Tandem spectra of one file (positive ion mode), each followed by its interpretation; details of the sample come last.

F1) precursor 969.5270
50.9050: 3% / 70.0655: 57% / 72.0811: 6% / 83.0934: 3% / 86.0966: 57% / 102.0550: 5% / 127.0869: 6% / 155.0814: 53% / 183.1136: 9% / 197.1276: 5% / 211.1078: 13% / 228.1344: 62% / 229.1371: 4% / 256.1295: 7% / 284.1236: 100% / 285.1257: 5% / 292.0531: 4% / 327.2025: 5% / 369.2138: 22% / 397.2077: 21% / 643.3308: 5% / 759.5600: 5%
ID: Fragments with one fitting formula: 127.0869 C6H11N2O+, 86.0966 C5H12N+, 72.0811 C4H10N+, 70.0655 C4H8N+. Formula: undetermined. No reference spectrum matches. RT = 2.6 min

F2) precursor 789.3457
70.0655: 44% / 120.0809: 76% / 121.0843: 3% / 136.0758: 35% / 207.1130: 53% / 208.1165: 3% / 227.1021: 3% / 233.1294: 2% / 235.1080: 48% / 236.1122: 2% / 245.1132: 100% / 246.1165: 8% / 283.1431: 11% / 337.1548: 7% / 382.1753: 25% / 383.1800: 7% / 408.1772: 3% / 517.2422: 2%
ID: Likely CC(N)C(=O)NC(Cc1ccc(O)cc1)C(=O)NC(Cc1ccccc1)C(=O)NC(Cc1ccc(O)cc1)C(=O)N1CCCC1C(=O)NC(CCC(=O)O)C(=O)O or a close isomer (C40H48N6O11, [M+H]+). Class: Polypeptides. Estimated probability 0.76. RT = 2.5 min.
Peaks: m/z 382.1753 C21H24N3O4+ | m/z 337.1548 C20H21N2O3+ | m/z 245.1132 C10H17N2O5+ | m/z 235.1080 C12H15N2O3+ | m/z 207.1130 C11H15N2O2+ | m/z 136.0758 C8H10NO+ | m/z 120.0809 C8H10N+ | m/z 70.0655 C4H8N+
Structure candidates for C40H48N6O11 [M+H]+, most likely first: CC(N)C(=O)NC(Cc1ccc(O)cc1)C(=O)NC(Cc1ccccc1)C(=O)NC(Cc1ccc(O)cc1)C(=O)N1CCCC1C(=O)NC(CCC(=O)O)C(=O)O, p=0.76 | none of these, p=0.24

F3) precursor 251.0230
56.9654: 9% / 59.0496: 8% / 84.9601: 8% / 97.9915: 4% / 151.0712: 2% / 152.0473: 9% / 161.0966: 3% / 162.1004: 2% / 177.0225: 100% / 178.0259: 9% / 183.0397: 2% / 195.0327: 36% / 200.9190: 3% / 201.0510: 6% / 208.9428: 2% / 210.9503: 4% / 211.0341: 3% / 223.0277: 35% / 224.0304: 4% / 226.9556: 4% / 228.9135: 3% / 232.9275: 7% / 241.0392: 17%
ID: Probably not a sample metabolite as such: calcium adduct ion, CaC10H11O5+. Estimated probability 0.95. RT = 2.2 min

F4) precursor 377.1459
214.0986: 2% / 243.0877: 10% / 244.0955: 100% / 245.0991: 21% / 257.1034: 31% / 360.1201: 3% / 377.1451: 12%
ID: Likely Riboflavin, Cc1cc2nc3c(=O)[nH]c(=O)nc-3n(CC(O)C(O)C(O)CO)c2cc1C (C17H20N4O6, [M+H]+). Class: Pteridines and derivatives. This scan alone may not settle the call. Estimated probability 0.76. RT = 2.5 min.
Structure candidates for C17H20N4O6 [M+H]+, most likely first: Riboflavin, Cc1cc2nc3c(=O)[nH]c(=O)nc-3n(CC(O)C(O)C(O)CO)c2cc1C, p=0.76 | none of these, p=0.24

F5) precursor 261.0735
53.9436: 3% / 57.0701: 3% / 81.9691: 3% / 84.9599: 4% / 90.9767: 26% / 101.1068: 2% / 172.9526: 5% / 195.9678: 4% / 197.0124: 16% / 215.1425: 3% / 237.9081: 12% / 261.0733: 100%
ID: Best ion formula, uncertain: C12H14NaO5+. Another ion of the same compound would help confirm this. RT = 2.2 min

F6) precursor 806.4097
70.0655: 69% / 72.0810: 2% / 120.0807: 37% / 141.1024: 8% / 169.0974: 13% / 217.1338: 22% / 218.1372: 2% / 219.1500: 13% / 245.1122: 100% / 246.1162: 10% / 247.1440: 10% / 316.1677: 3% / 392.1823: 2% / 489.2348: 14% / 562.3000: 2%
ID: Likely CC(NC(=O)C(NC(=O)C(N)Cc1ccccc1)C(C)C)C(=O)N1CCCC1C(=O)NC(Cc1ccccc1)C(=O)N1CCCC1C(=O)NC(CCC(=O)O)C(=O)O or a close isomer (C41H55N7O10, [M+H]+). Class: Carboxylic acids and derivatives. Estimated probability 0.74. RT = 2.8 min.
Peaks: m/z 489.2348 C24H33N4O7+ | m/z 247.1440 C14H19N2O2+ | m/z 219.1500 C13H19N2O+ | m/z 217.1338 C13H17N2O+ | m/z 169.0974 C8H13N2O2+ | m/z 141.1024 C7H13N2O+ | m/z 120.0807 C8H10N+ | m/z 70.0655 C4H8N+
Structure candidates for C41H55N7O10 [M+H]+, most likely first: CC(NC(=O)C(NC(=O)C(N)Cc1ccccc1)C(C)C)C(=O)N1CCCC1C(=O)NC(Cc1ccccc1)C(=O)N1CCCC1C(=O)NC(CCC(=O)O)C(=O)O, p=0.74 | none of these, p=0.26

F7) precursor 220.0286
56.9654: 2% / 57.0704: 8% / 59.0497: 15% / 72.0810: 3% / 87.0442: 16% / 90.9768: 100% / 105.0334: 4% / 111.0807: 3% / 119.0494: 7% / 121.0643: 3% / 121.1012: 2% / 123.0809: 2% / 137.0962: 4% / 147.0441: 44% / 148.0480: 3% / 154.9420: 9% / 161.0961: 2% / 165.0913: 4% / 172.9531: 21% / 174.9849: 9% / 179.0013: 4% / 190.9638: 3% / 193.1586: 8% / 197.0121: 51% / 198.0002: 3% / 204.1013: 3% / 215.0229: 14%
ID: Fragments with one fitting formula: 87.0442 C4H7O2+, 59.0497 C3H7O+, 57.0704 C4H9+. Formula: undetermined. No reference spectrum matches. RT = 2.6 min

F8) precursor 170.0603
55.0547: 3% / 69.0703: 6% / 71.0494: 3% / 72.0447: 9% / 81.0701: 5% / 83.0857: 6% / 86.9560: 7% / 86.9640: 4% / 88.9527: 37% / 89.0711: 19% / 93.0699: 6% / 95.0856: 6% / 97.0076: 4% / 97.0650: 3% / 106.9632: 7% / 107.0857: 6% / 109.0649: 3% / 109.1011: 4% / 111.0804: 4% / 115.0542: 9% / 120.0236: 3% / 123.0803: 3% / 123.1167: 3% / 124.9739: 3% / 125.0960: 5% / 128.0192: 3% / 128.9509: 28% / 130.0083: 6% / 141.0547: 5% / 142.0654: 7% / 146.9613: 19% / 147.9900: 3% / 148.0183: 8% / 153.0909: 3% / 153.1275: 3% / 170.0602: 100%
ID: Best ion formula, uncertain: C11H8NO+. The call may need more than this one scan. Much of the strong signal is not assigned to this ion. RT = 2.7 min

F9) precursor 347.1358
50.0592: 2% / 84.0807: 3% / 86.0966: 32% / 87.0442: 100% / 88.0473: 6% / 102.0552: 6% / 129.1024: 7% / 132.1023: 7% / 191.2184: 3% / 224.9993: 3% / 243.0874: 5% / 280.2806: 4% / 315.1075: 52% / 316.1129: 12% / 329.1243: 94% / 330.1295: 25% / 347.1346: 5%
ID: C16H19N4O5+; most likely C16H18N4O5 as [M+H]+. No structure assigned. Estimated probability 0.88. RT = 2.4 min.
Peaks: m/z 347.1346 C16H19N4O5+ (precursor) | m/z 329.1243 C16H17N4O4+ loss of H2O | m/z 315.1075 C15H15N4O4+ loss of CH4O | m/z 243.0874 C12H11N4O2+ loss of C4H8O3 | m/z 132.1023 C6H14NO2+ | m/z 129.1024 C6H13N2O+ | m/z 102.0552 C4H8NO2+ | m/z 87.0442 C4H7O2+ | m/z 86.0966 C5H12N+

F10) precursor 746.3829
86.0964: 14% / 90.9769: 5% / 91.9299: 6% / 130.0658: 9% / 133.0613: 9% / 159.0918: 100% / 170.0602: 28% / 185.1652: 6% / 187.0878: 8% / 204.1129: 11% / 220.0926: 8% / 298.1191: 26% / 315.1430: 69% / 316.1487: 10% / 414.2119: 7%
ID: Best ion formula, uncertain: C34H52N9O10+. Estimated probability 0.56. RT = 2.4 min.
Peaks: m/z 298.1191 C16H16N3O3+ | m/z 220.0926 C7H14N3O5+ | m/z 204.1129 C11H14N3O+ | m/z 187.0878 C11H11N2O+ | m/z 185.1652 C10H21N2O+ | m/z 170.0602 C11H8NO+ | m/z 159.0918 C10H11N2+ | m/z 133.0613 C4H9N2O3+ | m/z 130.0658 C9H8N+ | m/z 86.0964 C5H12N+

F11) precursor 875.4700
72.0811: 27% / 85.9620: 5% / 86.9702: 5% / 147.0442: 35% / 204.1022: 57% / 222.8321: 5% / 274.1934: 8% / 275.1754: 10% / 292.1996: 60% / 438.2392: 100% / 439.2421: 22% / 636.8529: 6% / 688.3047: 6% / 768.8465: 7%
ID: Best ion formula, uncertain: C50H63N6O8+. Estimated probability 0.67. RT = 2.5 min.
Peaks: m/z 688.3047 C41H42N3O7+ loss of C9H21N3O | m/z 438.2392 C25H32N3O4+ | m/z 275.1754 C16H23N2O2+ | m/z 204.1022 C12H14NO2+ | m/z 147.0442 C9H7O2+ | m/z 72.0811 C4H10N+

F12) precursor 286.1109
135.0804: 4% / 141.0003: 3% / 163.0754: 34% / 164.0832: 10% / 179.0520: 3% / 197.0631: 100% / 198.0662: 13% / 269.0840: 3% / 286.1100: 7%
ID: Formula candidates: C13H20NO4S+, score 0.76. The first would be C13H19NO4S as [M+H]+. If C13H20NO4S+: fragment formulas: 197.0631 C10H13O2S+, 163.0754 C10H11O2+. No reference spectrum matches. RT = 2.6 min

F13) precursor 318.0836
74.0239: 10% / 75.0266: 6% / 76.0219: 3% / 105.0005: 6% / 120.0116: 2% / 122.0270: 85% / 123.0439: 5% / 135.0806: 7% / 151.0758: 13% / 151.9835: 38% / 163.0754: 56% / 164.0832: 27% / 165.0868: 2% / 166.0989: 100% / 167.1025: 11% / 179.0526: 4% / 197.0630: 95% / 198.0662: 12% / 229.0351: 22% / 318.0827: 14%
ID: Formula candidates: C13H20NO4S2+, score 0.70. The first would be C13H19NO4S2 as [M+H]+. If C13H20NO4S2+: assigned ions: 229.0351 C10H13O2S2+, 197.0630 C10H13O2S+, 179.0526 C10H11OS+, 163.0754 C10H11O2+, 151.9835 C3H6NO2S2+, 151.0758 C9H11O2+, 135.0806 C9H11O+, 123.0439 C7H7O2+, 122.0270 C3H8NO2S+, 105.0005 C3H5O2S+, 75.0266 C3H7S+, 74.0239 C2H4NO2+. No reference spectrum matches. RT = 2.9 min

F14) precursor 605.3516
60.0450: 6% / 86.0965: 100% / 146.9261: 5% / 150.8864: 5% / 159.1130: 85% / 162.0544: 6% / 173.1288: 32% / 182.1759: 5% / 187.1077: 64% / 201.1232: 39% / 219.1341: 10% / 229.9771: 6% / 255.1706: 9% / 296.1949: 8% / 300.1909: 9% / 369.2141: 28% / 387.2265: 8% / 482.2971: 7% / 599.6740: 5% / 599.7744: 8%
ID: Tentatively CC(C)CC(NC(=O)C(CO)NC(=O)C(CC(C)C)NC(=O)C(NC(=O)C(N)CO)C(C)C)C(=O)NC(CO)C(=O)O or a related isomer (C26H48N6O10, [M+H]+). Estimated probability 0.50. RT = 2.5 min.
Peaks: m/z 255.1706 C13H23N2O3+ | m/z 219.1341 C9H19N2O4+ | m/z 201.1232 C9H17N2O3+ | m/z 187.1077 C8H15N2O3+ | m/z 173.1288 C8H17N2O2+ | m/z 162.0544 C9H8NO2+ | m/z 159.1130 C7H15N2O2+ | m/z 86.0965 C5H12N+ | m/z 60.0450 C2H6NO+
Structure candidates for C26H48N6O10 [M+H]+, most likely first: CC(C)CC(NC(=O)C(CO)NC(=O)C(CC(C)C)NC(=O)C(NC(=O)C(N)CO)C(C)C)C(=O)NC(CO)C(=O)O, p=0.17 | none of these, p=0.83

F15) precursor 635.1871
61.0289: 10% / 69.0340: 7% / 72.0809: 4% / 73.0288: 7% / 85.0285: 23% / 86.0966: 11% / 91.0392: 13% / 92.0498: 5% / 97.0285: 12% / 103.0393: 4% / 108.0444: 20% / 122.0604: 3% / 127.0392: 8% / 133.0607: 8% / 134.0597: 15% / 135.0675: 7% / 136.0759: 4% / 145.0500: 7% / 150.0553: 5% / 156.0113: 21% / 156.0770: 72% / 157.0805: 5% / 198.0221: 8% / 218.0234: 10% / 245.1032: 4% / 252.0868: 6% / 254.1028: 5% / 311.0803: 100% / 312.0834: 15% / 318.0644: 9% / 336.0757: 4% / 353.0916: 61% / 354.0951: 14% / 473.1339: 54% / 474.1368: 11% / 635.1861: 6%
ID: Likely COc1cc(NS(=O)(=O)c2ccc(NC3OC(CO)C(OC4OC(CO)C(O)C(O)C4O)C(O)C3O)cc2)nc(OC)n1 or a close isomer (C24H34N4O14S, [M+H]+). Estimated probability 0.71. RT = 2.3 min.
Peaks: m/z 635.1861 C24H35N4O14S+ (precursor) | m/z 473.1339 C18H25N4O9S+ loss of C6H10O5 | m/z 318.0644 C12H16NO7S+ | m/z 254.1028 C12H16NO5+ | m/z 252.0868 C12H14NO5+ | m/z 198.0221 C8H8NO3S+ | m/z 156.0770 C6H10N3O2+ | m/z 156.0113 C6H6NO2S+ | m/z 150.0553 C8H8NO2+ | m/z 145.0500 C6H9O4+ | m/z 136.0759 C8H10NO+ | m/z 135.0675 C6H7N4+ | m/z 134.0597 C8H8NO+ | m/z 133.0607 C4H9N2O3+ | m/z 127.0392 C6H7O3+ | m/z 108.0444 C6H6NO+ | m/z 103.0393 C4H7O3+ | m/z 97.0285 C5H5O2+ | m/z 92.0498 C6H6N+ | m/z 91.0392 C3H7O3+ | m/z 86.0966 C5H12N+ | m/z 85.0285 C4H5O2+ | m/z 73.0288 C3H5O2+ | m/z 69.0340 C4H5O+ | m/z 61.0289 C2H5O2+
Structure candidates for C24H34N4O14S [M+H]+, most likely first: COc1cc(NS(=O)(=O)c2ccc(NC3OC(CO)C(OC4OC(CO)C(O)C(O)C4O)C(O)C3O)cc2)nc(OC)n1, p=0.71 | none of these, p=0.29

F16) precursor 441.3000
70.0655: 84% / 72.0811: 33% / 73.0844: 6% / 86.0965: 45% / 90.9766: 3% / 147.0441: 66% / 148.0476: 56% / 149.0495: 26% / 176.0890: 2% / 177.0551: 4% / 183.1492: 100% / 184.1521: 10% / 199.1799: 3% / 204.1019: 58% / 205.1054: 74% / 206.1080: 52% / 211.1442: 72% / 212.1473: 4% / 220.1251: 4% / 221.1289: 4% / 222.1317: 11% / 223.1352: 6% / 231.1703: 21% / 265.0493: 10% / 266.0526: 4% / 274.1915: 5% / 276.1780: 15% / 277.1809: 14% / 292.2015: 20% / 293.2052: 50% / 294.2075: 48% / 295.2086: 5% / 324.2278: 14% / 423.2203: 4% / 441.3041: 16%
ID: Fragments with one fitting formula: 86.0965 C5H12N+, 72.0811 C4H10N+, 70.0655 C4H8N+. Formula: undetermined. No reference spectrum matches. RT = 2.5 min

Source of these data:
MS platform: Q Exactive
Study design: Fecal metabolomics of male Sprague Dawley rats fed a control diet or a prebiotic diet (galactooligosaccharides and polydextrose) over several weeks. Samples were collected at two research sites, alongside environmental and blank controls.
Sample metadata: run type: medium control; material: food; treatment: prebiotic diet (GOS and PDX)
Project: ONR RatStudy
